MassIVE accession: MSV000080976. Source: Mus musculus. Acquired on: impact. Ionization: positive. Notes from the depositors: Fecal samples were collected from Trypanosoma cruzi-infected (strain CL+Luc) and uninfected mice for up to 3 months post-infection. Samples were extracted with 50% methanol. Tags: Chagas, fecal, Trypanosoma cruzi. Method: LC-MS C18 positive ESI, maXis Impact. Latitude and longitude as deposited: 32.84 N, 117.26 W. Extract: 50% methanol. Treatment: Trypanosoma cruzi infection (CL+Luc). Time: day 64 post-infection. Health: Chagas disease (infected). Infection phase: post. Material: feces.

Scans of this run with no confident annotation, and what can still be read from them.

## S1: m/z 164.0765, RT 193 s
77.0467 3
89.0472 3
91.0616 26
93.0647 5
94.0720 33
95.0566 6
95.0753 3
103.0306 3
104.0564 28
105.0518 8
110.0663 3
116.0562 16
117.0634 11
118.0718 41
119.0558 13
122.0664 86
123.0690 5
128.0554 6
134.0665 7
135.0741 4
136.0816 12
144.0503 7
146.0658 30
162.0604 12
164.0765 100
Precursor loses H2O to 146.0658, C2H2O to 122.0664, CH2O2 to 118.0718, C2H4O2 to 104.0564. No formula scored well. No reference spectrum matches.

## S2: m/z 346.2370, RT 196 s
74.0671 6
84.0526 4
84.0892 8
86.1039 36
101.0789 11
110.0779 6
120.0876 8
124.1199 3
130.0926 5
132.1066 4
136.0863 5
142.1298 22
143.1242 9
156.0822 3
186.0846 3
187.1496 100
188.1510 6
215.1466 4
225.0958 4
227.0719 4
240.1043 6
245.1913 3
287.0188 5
Ion C16H32N3O5+, likely [M+H]+ of C16H31N3O5; structure open. This scan alone may not settle the call. (p = 0.75).
Peaks:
  136.0863 C7H10N3+
  187.1496 C14H19+

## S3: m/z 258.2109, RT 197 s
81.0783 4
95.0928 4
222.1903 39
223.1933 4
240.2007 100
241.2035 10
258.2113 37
Precursor loses H2O to 240.2007, 2 H2O to 222.1903. No formula scored well. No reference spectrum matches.

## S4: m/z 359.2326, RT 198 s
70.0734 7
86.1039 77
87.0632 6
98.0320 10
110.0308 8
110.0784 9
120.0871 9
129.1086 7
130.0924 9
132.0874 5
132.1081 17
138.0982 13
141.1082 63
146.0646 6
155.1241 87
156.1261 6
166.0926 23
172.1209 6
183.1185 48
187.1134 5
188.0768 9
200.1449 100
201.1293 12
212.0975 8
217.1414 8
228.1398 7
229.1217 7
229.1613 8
Ion formula probably C16H31N4O5+. This scan alone may not settle the call. Much of the strong signal is not assigned to this ion.

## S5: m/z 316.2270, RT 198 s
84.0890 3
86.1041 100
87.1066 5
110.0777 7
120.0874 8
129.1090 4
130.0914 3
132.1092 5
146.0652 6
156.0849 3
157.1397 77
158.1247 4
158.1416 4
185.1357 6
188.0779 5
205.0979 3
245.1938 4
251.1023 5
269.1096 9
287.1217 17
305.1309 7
Ion C15H30N3O4+, likely [M+H]+ of C15H29N3O4; structure open. Much of the strong signal is not assigned to this ion.

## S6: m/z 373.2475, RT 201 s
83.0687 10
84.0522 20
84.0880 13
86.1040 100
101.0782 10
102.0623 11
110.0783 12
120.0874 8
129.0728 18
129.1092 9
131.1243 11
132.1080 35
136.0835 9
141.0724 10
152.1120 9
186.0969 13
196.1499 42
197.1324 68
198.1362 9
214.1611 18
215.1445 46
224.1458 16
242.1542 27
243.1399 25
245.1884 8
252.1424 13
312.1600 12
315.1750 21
Ion C17H33N4O5+, likely [M+H]+ of C17H32N4O5; structure open. Much of the strong signal is not assigned to this ion.

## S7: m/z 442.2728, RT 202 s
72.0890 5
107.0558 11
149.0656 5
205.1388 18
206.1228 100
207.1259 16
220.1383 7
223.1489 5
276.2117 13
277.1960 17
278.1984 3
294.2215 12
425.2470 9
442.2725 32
Ion C25H36N3O4+, likely [M+H]+ of C25H35N3O4; structure open. Much of the strong signal is not assigned to this ion.

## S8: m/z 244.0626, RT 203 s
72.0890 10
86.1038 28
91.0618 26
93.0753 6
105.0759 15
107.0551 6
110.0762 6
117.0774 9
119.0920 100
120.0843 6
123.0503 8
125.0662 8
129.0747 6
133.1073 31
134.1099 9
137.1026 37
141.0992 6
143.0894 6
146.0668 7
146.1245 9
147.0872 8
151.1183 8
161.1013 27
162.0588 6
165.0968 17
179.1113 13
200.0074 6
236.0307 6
Ion formula probably C8H15NNaO4S+. This ion alone may not settle the call. Much of the strong signal is not assigned to this ion.

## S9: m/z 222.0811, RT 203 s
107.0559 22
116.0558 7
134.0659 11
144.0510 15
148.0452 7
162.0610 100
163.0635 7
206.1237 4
Ion formula probably C8H16NO4S+. This scan alone may not settle the call. Much of the strong signal is not assigned to this ion.

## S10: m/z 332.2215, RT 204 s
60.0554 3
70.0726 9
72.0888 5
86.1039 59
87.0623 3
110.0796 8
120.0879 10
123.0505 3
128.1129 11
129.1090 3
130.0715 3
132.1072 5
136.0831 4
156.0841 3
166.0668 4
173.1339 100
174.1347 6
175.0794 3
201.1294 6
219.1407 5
Ion formula probably C15H30N3O5+. (p = 0.68).
Peaks:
  173.1339 C13H17+
  201.1294 C14H17O+
  219.1407 C14H19O2+
Candidates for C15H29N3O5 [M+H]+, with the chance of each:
  Ser-Leu-Leu, CC(C)CC(NC(=O)C(CC(C)C)NC(=O)C(N)CO)C(=O)O (15%)
  Ser-Ile-Ile, CCC(C)C(NC(=O)C(NC(=O)C(N)CO)C(C)CC)C(=O)O (4%)
  Thr-Val-Leu, CC(C)CC(NC(=O)C(NC(=O)C(N)C(C)O)C(C)C)C(=O)O (4%)
  Ser-Ile-Leu, CCC(C)C(NC(=O)C(N)CO)C(=O)NC(CC(C)C)C(=O)O (4%)
  Ser-Leu-Ile, CCC(C)C(NC(=O)C(CC(C)C)NC(=O)C(N)CO)C(=O)O (3%)
  not listed (70%)

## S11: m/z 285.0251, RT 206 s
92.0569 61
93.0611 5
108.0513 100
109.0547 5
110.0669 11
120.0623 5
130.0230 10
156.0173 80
Ion formula probably C10H10ClN4O2S+. This scan alone may not settle the call. Much of the strong signal is not assigned to this ion.

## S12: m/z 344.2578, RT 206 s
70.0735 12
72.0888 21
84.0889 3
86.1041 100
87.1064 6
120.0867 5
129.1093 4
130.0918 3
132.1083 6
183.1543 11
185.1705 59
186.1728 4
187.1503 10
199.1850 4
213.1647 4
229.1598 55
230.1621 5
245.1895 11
Ion C17H34N3O4+, likely [M+H]+ of C17H33N3O4; structure open. Much of the strong signal is not assigned to this ion.

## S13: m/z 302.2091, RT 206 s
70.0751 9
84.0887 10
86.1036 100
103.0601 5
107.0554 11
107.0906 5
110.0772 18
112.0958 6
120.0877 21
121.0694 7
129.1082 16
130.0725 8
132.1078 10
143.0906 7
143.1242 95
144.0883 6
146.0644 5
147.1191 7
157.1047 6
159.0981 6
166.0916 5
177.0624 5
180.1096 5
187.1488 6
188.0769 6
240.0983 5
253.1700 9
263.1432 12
Composition C14H28N3O4+; not identified further. This scan alone may not settle the call. Much of the strong signal is not assigned to this ion.

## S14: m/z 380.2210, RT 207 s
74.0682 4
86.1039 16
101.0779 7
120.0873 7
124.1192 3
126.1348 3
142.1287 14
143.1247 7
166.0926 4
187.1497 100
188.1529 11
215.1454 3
Ion C19H30N3O5+, likely [M+H]+ of C19H29N3O5; structure open. (p = 0.92).
Peaks:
  187.1497 C14H19+
Candidates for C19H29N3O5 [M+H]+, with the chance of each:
  Thr-Leu-Phe, CC(C)CC(NC(=O)C(N)C(C)O)C(=O)NC(Cc1ccccc1)C(=O)O (12%)
  Thr-Ile-Phe, CCC(C)C(NC(=O)C(N)C(C)O)C(=O)NC(Cc1ccccc1)C(=O)O (11%)
  not listed (77%)

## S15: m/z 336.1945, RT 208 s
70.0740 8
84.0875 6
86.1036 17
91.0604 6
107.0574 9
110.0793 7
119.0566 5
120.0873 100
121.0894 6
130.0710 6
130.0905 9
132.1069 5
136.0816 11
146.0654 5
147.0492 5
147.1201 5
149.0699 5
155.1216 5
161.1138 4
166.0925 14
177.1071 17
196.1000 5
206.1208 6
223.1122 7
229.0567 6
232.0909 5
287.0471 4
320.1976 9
Ion formula probably C17H26N3O4+. This scan alone may not settle the call. Much of the strong signal is not assigned to this ion.

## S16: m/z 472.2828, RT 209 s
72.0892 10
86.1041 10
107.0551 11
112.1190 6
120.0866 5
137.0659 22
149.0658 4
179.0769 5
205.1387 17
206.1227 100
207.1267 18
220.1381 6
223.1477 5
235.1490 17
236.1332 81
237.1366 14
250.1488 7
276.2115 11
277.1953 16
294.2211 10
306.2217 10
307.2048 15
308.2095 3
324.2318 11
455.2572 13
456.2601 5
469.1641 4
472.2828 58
Ion formula probably C26H38N3O5+. (p = 0.64).
Peaks:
  223.1477 C17H19+
  235.1490 C18H19+
  455.2572 C26H35N2O5+ loss of NH3
  472.2828 C26H38N3O5+ (precursor)
Candidates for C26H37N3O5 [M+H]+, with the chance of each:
  COc1cc(CCC(=O)NCCCN(CCCCN)C(=O)CCc2ccc(O)cc2)ccc1O (in silico) (7%)
  COc1cc(CCC(=O)NCCCCNCCCNC(=O)CCc2ccc(O)cc2)ccc1O (in silico) (3%)
  not listed (90%)

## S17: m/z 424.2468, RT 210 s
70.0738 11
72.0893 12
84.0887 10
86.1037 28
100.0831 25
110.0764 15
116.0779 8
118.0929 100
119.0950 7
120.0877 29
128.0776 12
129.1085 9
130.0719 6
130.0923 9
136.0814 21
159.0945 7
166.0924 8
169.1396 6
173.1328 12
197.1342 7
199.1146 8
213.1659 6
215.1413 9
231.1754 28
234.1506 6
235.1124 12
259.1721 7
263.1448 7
Composition C21H34N3O6+; not identified further. This scan alone may not settle the call. Much of the strong signal is not assigned to this ion.

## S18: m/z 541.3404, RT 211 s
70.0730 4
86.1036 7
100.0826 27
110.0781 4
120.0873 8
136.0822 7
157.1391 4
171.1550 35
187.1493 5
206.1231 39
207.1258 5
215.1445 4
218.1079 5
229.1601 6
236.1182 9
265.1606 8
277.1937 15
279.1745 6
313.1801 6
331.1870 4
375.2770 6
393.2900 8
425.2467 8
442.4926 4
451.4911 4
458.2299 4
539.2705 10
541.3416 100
Ion formula probably C30H45N4O5+. This scan alone may not settle the call.

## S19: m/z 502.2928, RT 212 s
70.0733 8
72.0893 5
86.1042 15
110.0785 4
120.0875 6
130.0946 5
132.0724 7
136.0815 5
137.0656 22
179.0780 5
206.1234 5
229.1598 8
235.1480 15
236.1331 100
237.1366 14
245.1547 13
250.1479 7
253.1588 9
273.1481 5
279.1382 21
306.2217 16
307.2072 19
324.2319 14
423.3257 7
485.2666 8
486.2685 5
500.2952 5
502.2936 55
Ion formula probably C27H40N3O6+. (p = 0.60).
Peaks:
  229.1598 C16H21O+
  235.1480 C18H19+
  245.1547 C16H21O2+
  307.2072 C22H27O+
  485.2666 C27H37N2O6+ loss of NH3
  502.2936 C27H40N3O6+ (precursor)
Candidates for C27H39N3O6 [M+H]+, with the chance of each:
  COc1cc(CCC(=O)NCCCN(CCCCN)C(=O)CCc2ccc(O)c(OC)c2)ccc1O (in silico) (9%)
  COc1cc(CCC(=O)NCCCCNCCCNC(=O)CCc2ccc(O)c(OC)c2)ccc1O (in silico) (4%)
  not listed (87%)
